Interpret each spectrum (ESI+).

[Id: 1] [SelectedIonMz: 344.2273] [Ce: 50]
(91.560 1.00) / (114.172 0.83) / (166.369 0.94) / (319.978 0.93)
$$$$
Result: Best ion formula, uncertain: C14H34NO8+. A better scan would help confirm this. Some main peaks are unassigned, so the spectrum may be mixed. Retention time: 5.1 min.

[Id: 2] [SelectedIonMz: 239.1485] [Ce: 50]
(69.756 0.16) / (74.161 0.16) / (89.059 1.00) [C4H9O2+] / (98.311 0.15) / (133.086 0.21) [C6H13O3+]
$$$$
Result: [M+H]+ of C10H22O6; best candidate, uncertain: pentaethylene glycol, OCCOCCOCCOCCOCCO. A better scan would help confirm this. (p = 0.52). Retention time: 5.1 min.
Chance of each structure for C10H22O6 [M+H]+: pentaethylene glycol, OCCOCCOCCOCCOCCO (52%) | not listed (48%)

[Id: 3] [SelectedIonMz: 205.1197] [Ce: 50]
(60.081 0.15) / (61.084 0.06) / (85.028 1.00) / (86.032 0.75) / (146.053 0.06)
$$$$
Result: No confident match or formula. The spectrum may be mixed. Retention time: 5.1 min.

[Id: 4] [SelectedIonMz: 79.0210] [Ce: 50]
(42.034 0.03) / (43.244 0.02) / (50.214 0.01) / (61.011 0.11) [C2H5S+ loss of H2O] / (62.018 0.03) / (63.801 0.02) / (63.998 0.20) / (79.021 1.00) [C2H7OS+ precursor]
$$$$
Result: Likely Dimethyl sulfoxide, C[S+](C)[O-] (C2H6OS, [M+H]+). (p = 0.90). Retention time: 5.1 min.
Chance of each structure for C2H6OS [M+H]+: Dimethyl sulfoxide, C[S+](C)[O-] (90%) | not listed (10%)

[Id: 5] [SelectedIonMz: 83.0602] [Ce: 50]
(42.034 1.00) [C2H4N+ loss of C2H3N] / (83.060 0.13) [C4H7N2+ precursor]
$$$$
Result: The ion is C4H7N2+. A better scan would help confirm this. (p = 0.98). Retention time: 5.1 min.

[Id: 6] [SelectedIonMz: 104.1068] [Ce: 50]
(58.065 0.08) [C3H8N+ dimethyliminium] / (59.551 0.06) / (60.081 0.26) [C3H10N+ protonated trimethylamine] / (79.341 0.07) / (104.107 1.00) [C5H14NO+ precursor]
$$$$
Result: [M]+ of C5H14NO: Choline, C[N+](C)(C)CCO. Likely class: Organonitrogen compounds. (p = 0.93). Retention time: 5.1 min.
Chance of each structure for C5H14NO [M]+: Choline, C[N+](C)(C)CCO (93%) | not listed (7%)

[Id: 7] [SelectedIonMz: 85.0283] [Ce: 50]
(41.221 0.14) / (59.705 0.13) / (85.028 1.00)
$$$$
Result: Best ion formula, uncertain: C4H5O2+. A better scan would help confirm this. Retention time: 5.1 min.

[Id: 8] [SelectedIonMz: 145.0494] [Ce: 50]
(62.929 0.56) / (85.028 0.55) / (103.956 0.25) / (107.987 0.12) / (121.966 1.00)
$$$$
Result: The ion is C6H9O4+. Some main peaks are unassigned, so the spectrum may be mixed. The spectrum may be mixed. Retention time: 5.1 min.

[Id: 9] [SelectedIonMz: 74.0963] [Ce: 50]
(44.607 0.02) / (46.065 0.11) [C2H8N+ loss of C2H4] / (56.049 0.04) / (57.070 0.06) [C4H9+ loss of NH3] / (64.984 0.02) / (72.387 0.02) / (74.096 1.00) [C4H12N+ precursor]
$$$$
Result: The ion is C4H12N+. Likely class: Organonitrogen compounds. (p = 1.00). Retention time: 5.1 min.

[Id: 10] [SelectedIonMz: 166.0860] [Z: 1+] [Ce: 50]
(40.798 0.24) / (49.624 0.26) / (59.749 0.23) / (95.510 0.23) / (114.770 0.28) / (120.081 0.66) [C8H10N+ loss of CH2O2] / (150.055 1.00) [C8H8NO2+ loss of CH4]
$$$$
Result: C9H12NO2+; most likely C9H11NO2 as [M+H]+. No structure assigned. A better scan would help confirm this. (p = 0.79). Retention time: 5.1 min.
Chance of each structure for C9H11NO2 [M+H]+: 4-(Dimethylamino)benzoic acid, CN(C)c1ccc(C(=O)O)cc1 (37%) | not listed (63%)

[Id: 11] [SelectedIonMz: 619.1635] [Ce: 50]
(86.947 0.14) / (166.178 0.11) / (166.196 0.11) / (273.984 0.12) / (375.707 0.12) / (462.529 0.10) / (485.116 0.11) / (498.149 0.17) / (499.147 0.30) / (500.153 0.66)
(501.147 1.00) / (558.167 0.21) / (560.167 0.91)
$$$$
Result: Best ion formula, uncertain: C27H32NaO15+. A better scan would help confirm this. Retention time: 5.1 min.

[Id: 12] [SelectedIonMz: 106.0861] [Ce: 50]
(44.684 0.13) / (45.110 0.13) / (58.065 1.00) [C3H8N+ loss of CH4O2] / (83.649 0.14) / (88.076 0.15) [C4H10NO+ loss of H2O] / (95.734 0.13) / (106.086 0.87) [C4H12NO2+ precursor]
$$$$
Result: C4H12NO2+; most likely C4H11NO2 as [M+H]+. No structure assigned. (p = 0.92). Retention time: 5.1 min.
Chance of each structure for C4H11NO2 [M+H]+: 2-hydroxy-N,N-dimethylethanamine oxide, C[N+](C)([O-])CCO (49%) | not listed (51%)

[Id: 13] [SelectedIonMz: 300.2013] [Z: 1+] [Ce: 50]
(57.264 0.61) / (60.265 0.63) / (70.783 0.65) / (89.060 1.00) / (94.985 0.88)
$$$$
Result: Best ion formula, uncertain: C12H30NO7+. This ion alone may not settle the call. Some main peaks are unassigned, so the spectrum may be mixed. Retention time: 5.1 min.

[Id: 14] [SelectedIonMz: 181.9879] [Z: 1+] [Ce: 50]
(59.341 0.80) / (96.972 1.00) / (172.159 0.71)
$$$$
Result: Likely inorganic or metal-containing ion. A better scan would help confirm this. (p = 0.78). Retention time: 5.1 min.

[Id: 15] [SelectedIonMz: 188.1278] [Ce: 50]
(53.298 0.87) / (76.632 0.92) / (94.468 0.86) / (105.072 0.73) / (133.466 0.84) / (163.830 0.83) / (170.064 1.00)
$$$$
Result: Best ion formula, uncertain: C9H18NO3+. Some main peaks are unassigned, so the spectrum may be mixed. Retention time: 5.1 min.

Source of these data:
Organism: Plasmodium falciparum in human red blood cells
MS platform: Thermo Orbitrap Exploris 240
Dose: 41 µM
Time: 8 h
Health: infected
Strain: PfD7-GFP
Material: red blood cells
Sample: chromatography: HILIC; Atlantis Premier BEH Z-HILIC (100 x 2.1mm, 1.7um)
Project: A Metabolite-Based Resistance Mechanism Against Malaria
